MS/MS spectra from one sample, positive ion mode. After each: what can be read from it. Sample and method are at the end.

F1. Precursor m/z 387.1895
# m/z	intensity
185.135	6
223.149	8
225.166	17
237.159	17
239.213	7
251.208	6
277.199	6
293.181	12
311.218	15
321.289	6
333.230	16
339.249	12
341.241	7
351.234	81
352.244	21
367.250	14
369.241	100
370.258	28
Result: Best ion formula, uncertain: C16H27N4O7+. This spectrum alone may not be enough to confirm it. Some main peaks are unassigned, so the spectrum may be mixed. RT = 8.0 min

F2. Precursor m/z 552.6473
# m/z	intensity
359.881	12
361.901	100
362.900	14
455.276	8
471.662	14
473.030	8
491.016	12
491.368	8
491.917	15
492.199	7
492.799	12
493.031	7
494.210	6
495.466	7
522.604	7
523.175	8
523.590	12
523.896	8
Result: Reads as inorganic or metal-containing ion. RT = 18.3 min

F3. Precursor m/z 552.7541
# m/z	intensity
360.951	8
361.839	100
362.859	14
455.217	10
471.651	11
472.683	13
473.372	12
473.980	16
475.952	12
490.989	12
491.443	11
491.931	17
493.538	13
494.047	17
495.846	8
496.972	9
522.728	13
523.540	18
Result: Reads as inorganic or metal-containing ion. RT = 19.0 min

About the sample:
Organism: Fungi
Acquired on: amaZon X
Preparation in this study: Crude extracts of fungal strains in pure culture analysed by UPLC-ESI-MS/MS on an amaZon X ion trap.
This injection: material: crude extract of pure fungal culture; method: UPLC-ESI-MS/MS, amaZon X; setting: root endosphere isolate
Project: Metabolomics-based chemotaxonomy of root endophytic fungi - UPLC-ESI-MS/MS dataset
